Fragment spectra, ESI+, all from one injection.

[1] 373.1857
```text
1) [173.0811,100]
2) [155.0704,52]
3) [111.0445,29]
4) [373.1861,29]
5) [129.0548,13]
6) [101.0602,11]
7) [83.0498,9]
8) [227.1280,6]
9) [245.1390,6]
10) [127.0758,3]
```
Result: Ion C18H29O8+, likely [M+H]+ of C18H28O8; structure open. Estimated probability 0.87. RT 4.9 min.
Peaks: 373.1861: C18H29O8+ precursor; 245.1390: C12H21O5+; 227.1280: C12H19O4+; 173.0811: C8H13O4+; 155.0704: C8H11O3+; 129.0548: C6H9O3+; 111.0445: C6H7O2+; 101.0602: C5H9O2+; 83.0498: C5H7O+
Ranked candidates for C18H28O8 [M+H]+: 0.12 O=C1CCCCC(=O)OCCOC(=O)CCCCC(=O)OCCCCO1 (in silico); 0.03 O=C1CCCCC(=O)OCCCCOC(=O)CCC(=O)OCCCCO1 (in silico); 0.85 not listed

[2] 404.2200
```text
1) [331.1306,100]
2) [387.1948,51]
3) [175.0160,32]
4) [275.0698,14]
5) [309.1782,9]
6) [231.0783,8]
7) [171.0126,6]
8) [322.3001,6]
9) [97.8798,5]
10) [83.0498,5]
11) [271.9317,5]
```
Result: Likely metal adduct ion. Estimated probability 0.57. RT 5.2 min.

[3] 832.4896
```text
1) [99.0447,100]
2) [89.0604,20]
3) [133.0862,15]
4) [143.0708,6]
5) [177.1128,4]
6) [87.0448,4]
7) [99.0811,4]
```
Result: Ion C38H74NO18+, likely [M+NH4]+ of C38H70O18; structure open. Estimated probability 0.74. RT 4.7 min.
Peaks: 177.1128: C8H17O4+; 143.0708: C7H11O3+; 133.0862: C6H13O3+; 99.0447: C5H7O2+; 89.0604: C4H9O2+; 87.0448: C4H7O2+

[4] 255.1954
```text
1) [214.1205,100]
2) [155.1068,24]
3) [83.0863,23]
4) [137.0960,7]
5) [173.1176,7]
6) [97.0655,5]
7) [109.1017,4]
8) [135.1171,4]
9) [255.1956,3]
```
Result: Ion formula C15H27O3+; adduct and structure open. Much of the strong signal is not assigned to this ion. RT 4.6 min.

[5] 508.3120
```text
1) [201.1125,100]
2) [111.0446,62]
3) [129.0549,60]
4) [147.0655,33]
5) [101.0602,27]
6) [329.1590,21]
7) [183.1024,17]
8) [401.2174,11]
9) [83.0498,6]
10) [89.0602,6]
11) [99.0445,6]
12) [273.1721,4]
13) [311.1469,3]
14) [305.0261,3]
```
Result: [M+NH4]+ of C24H42O10, probably O=C(CCCCC(=O)OCCCCOC(=O)CCCCC(=O)OCCCCO)OCCCCO. Likely class: Carboxylic acids and derivatives. Estimated probability 0.78. RT 4.6 min.
Peaks: 201.1125: C10H17O4+ (piece *C(=O)CCCCC(=O)OCCCCO); 183.1024: C10H15O3+; 147.0655: C6H11O4+; 129.0549: C6H9O3+; 111.0446: C6H7O2+; 101.0602: C5H9O2+; 99.0445: C5H7O2+; 89.0602: C4H9O2+ (piece *OCCCCO); 83.0498: C5H7O+
Ranked candidates for C24H42O10 [M+NH4]+: 0.78 O=C(CCCCC(=O)OCCCCOC(=O)CCCCC(=O)OCCCCO)OCCCCO; 0.22 not listed

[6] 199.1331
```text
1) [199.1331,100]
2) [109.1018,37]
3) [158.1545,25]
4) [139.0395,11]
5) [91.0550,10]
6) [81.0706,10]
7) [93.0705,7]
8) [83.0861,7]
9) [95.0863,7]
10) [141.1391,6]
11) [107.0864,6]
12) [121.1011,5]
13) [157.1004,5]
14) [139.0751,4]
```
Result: Tentative composition C11H19O3+. Estimated probability 0.81. RT 5.1 min.
Peaks: 199.1331: C11H19O3+ precursor; 139.0751: C8H11O2+; 121.1011: C9H13+; 109.1018: C8H13+; 107.0864: C8H11+; 95.0863: C7H11+; 93.0705: C7H9+; 91.0550: C7H7+; 83.0861: C6H11+; 81.0706: C6H9+

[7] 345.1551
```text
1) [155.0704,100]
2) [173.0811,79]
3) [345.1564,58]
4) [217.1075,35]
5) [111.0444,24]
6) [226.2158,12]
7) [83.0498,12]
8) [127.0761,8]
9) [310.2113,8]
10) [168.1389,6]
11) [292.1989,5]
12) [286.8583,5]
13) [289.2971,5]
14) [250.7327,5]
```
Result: Tentative composition C16H25O8+. Estimated probability 0.67. RT 4.5 min.
Peaks: 345.1564: C16H25O8+ precursor; 217.1075: C10H17O5+; 173.0811: C8H13O4+; 155.0704: C8H11O3+; 127.0761: C7H11O2+; 111.0444: C6H7O2+; 83.0498: C5H7O+

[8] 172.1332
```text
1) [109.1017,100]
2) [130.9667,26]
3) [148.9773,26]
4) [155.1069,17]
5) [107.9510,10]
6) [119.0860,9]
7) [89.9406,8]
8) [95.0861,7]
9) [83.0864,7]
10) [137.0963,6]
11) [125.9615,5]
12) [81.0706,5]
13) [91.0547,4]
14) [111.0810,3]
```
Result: Ion C9H18NO2+, likely [M+NH4]+ of C9H14O2; structure open. Estimated probability 0.80. RT 4.6 min.
Peaks: 155.1069: C9H15O2+; 137.0963: C9H13O+; 119.0860: C9H11+; 109.1017: C8H13+; 95.0861: C7H11+; 83.0864: C6H11+; 81.0706: C6H9+

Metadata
Acquired on: Q Exactive
Sample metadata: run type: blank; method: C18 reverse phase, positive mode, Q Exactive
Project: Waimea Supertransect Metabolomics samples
